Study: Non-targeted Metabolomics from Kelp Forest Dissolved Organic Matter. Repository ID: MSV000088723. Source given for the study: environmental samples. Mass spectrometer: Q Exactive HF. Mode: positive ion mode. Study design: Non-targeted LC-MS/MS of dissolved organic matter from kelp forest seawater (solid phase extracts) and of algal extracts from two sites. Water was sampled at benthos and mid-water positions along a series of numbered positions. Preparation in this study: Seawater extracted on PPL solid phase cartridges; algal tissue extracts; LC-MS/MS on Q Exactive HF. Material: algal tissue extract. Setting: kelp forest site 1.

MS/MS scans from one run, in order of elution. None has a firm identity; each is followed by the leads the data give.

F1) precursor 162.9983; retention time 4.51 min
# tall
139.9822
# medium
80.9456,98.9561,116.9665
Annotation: Reads as inorganic or metal-containing ion.

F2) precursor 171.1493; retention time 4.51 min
# tall
72.0450 [C3H6NO+ (loss of C6H13N)],89.0715 [C3H9N2O+ (loss of C6H10)],148.9771,171.1493 [C9H19N2O+ (precursor)]
# medium
83.0861 [C6H11+ (loss of C3H8N2O)],89.9405,100.1125 [C6H14N+ (loss of C3H5NO)],107.9508,125.9613,130.9667,142.1469
# short
55.0550 [C4H7+ (loss of C5H12N2O)],97.0081,112.9566,113.1077,128.9509,148.0187
Annotation: [M+H]+ of C9H18N2O; a weak lead is 3-Cyclohexyl-1,1-dimethylurea, CN(C)C(=O)NC1CCCCC1 or something close to it.
Chance of each structure for C9H18N2O [M+H]+: 3-Cyclohexyl-1,1-dimethylurea, CN(C)C(=O)NC1CCCCC1, p=0.47 | something else, p=0.53

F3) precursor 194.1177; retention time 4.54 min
# tall
135.0442 [C8H7O2+ (loss of C3H9N)],194.1175 [C11H16NO2+ (precursor)]
# medium
58.0657 [C3H8N+ (loss of C8H8O2)],141.9704
# short
170.9740
Annotation: [M]+ of C11H16NO2; best candidate, uncertain: (4-carboxyphenyl)methyl-trimethylazanium, C[N+](C)(C)Cc1ccc(C(=O)O)cc1.
Chance of each structure for C11H16NO2 [M]+: (4-carboxyphenyl)methyl-trimethylazanium, C[N+](C)(C)Cc1ccc(C(=O)O)cc1, p=0.56 | (3-carboxyphenyl)methyl-trimethylazanium, C[N+](C)(C)Cc1cccc(C(=O)O)c1, p=0.06 | something else, p=0.38

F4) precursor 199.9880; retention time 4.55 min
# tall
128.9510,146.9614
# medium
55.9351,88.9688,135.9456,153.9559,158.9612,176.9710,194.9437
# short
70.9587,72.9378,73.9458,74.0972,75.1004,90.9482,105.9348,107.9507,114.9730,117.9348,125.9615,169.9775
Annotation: Reads as inorganic or metal-containing ion.

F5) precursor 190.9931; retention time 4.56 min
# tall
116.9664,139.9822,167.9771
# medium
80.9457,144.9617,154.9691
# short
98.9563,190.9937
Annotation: Reads as inorganic or metal-containing ion.

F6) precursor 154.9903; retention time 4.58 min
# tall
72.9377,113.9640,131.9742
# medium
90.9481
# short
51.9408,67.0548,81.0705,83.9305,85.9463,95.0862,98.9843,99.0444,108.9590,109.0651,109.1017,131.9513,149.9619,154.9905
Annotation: Reads as inorganic or metal-containing ion.

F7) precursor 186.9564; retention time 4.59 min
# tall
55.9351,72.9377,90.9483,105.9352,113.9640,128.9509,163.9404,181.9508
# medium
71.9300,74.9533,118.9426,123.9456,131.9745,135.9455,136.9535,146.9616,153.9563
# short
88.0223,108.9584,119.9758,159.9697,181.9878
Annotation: Reads as inorganic or metal-containing ion.

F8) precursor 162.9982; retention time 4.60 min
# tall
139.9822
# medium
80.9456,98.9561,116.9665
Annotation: Reads as inorganic or metal-containing ion.

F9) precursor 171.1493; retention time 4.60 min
# tall
72.0450 [C3H6NO+ (loss of C6H13N)],89.0714 [C3H9N2O+ (loss of C6H10)],148.9771,171.1493 [C9H19N2O+ (precursor)]
# medium
83.0861 [C6H11+ (loss of C3H8N2O)],89.9403,100.1126 [C6H14N+ (loss of C3H5NO)],107.9509,125.9611,130.9666,142.1466
# short
55.0549 [C4H7+ (loss of C5H12N2O)],97.0077,113.1076,148.0178
Annotation: [M+H]+ of C9H18N2O; a weak lead is 3-Cyclohexyl-1,1-dimethylurea, CN(C)C(=O)NC1CCCCC1 or something close to it.
Chance of each structure for C9H18N2O [M+H]+: 3-Cyclohexyl-1,1-dimethylurea, CN(C)C(=O)NC1CCCCC1, p=0.48 | something else, p=0.52

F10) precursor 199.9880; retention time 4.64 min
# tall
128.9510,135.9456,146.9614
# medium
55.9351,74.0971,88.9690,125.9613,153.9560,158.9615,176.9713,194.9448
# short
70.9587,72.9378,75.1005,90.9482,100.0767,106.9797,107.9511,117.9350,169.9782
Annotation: Reads as inorganic or metal-containing ion.

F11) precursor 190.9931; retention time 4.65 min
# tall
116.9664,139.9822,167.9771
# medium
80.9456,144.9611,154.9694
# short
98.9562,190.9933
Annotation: Reads as inorganic or metal-containing ion.

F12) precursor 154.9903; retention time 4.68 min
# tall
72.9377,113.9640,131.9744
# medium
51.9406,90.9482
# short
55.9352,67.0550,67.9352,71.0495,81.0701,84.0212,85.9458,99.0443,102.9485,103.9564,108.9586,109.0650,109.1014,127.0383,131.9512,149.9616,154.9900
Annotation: Reads as inorganic or metal-containing ion.

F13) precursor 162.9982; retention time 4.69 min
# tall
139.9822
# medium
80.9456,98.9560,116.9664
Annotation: Reads as inorganic or metal-containing ion.

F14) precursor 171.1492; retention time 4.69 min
# tall
72.0450 [C3H6NO+ (loss of C6H13N)],89.0714 [C3H9N2O+ (loss of C6H10)],148.9769,171.1492 [C9H19N2O+ (precursor)]
# medium
83.0861 [C6H11+ (loss of C3H8N2O)],89.9405,100.1126 [C6H14N+ (loss of C3H5NO)],107.9507,125.9613,130.9664
# short
55.0549 [C4H7+ (loss of C5H12N2O)],71.9299,97.0080,129.9528,142.1468,148.0187
Annotation: C9H19N2O+; most likely C9H18N2O as [M+H]+. No structure assigned.
Chance of each structure for C9H18N2O [M+H]+: 3-Cyclohexyl-1,1-dimethylurea, CN(C)C(=O)NC1CCCCC1, p=0.38 | something else, p=0.62

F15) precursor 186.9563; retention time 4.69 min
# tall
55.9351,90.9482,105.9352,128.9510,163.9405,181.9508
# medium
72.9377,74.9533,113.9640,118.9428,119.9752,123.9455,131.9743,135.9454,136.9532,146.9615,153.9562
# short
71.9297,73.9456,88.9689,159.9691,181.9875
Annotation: Reads as inorganic or metal-containing ion.

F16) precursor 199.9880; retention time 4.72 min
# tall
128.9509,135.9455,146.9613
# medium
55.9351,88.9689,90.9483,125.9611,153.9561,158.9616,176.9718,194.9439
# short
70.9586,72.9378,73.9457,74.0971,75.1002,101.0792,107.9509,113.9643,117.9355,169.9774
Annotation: Reads as inorganic or metal-containing ion.

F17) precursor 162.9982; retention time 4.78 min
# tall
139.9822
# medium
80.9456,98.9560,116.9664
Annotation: Reads as inorganic or metal-containing ion.

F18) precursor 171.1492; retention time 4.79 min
# tall
72.0450 [C3H6NO+ (loss of C6H13N)],89.0714 [C3H9N2O+ (loss of C6H10)],148.9771,171.1492 [C9H19N2O+ (precursor)]
# medium
83.0861 [C6H11+ (loss of C3H8N2O)],89.9403,100.1121 [C6H14N+ (loss of C3H5NO)],107.9508,125.9612,130.9665
# short
55.0549 [C4H7+ (loss of C5H12N2O)],97.0080,111.0440,113.1074 [C6H13N2+ (loss of C3H6O)],142.1463,148.0184
Annotation: C9H19N2O+; most likely C9H18N2O as [M+H]+. No structure assigned.
Chance of each structure for C9H18N2O [M+H]+: 3-Cyclohexyl-1,1-dimethylurea, CN(C)C(=O)NC1CCCCC1, p=0.38 | something else, p=0.62

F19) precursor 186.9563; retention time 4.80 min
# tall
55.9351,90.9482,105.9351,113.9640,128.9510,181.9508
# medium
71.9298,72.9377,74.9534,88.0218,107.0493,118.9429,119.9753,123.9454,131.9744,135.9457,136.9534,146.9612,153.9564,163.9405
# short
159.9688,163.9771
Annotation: Reads as inorganic or metal-containing ion.

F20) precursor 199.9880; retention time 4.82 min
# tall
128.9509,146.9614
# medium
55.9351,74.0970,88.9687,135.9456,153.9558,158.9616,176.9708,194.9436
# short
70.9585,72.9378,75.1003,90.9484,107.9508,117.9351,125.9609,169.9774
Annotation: Reads as inorganic or metal-containing ion.

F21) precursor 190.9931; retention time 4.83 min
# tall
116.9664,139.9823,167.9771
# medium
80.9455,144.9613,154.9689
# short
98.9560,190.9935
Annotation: Reads as inorganic or metal-containing ion.

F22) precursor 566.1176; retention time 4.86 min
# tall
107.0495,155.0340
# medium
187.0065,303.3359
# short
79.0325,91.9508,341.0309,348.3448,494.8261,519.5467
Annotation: By mass alone: 155.0340 C7H7O4+, 107.0495 C7H7O+.
